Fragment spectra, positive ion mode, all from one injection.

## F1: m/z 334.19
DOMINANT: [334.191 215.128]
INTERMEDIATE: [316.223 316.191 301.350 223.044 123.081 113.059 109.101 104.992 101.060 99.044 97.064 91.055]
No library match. No confident formula. Small ions: 109.101 C8H13+, 101.060 C5H9O2+, 99.044 C5H7O2+, 97.064 C6H9O+. Eluted at 2029 s.

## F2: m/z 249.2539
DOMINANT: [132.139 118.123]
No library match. No confident formula. Small ions: 132.139 C7H18NO+, 118.123 C6H16NO+. Eluted at 2001 s.

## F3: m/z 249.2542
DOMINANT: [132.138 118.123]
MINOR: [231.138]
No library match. No confident formula. Small ions: 132.138 C7H18NO+, 118.123 C6H16NO+. Eluted at 2024 s.

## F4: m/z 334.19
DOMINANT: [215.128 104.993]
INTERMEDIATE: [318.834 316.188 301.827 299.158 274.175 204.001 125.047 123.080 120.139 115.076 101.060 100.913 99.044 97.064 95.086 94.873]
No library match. No confident formula. Small ions: 123.080 C8H11O+, 115.076 C6H11O2+, 101.060 C5H9O2+, 99.044 C5H7O2+, 97.064 C6H9O+. Eluted at 2016 s.

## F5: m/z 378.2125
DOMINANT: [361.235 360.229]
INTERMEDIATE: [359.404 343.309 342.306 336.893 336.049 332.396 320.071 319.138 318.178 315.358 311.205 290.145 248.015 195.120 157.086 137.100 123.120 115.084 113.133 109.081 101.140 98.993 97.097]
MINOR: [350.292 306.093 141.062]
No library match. No confident formula. Small ions: 157.086 C8H13O3+, 113.133 C8H17+. Eluted at 1996 s.

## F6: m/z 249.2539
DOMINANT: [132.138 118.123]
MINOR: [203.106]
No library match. No confident formula. Small ions: 132.138 C7H18NO+, 118.123 C6H16NO+. Eluted at 2035 s.

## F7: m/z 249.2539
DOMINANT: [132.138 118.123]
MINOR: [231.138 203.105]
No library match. No confident formula. Small ions: 132.138 C7H18NO+, 118.123 C6H16NO+. Eluted at 2010 s.

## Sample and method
Instrument: LTQ Velos ETD
Sample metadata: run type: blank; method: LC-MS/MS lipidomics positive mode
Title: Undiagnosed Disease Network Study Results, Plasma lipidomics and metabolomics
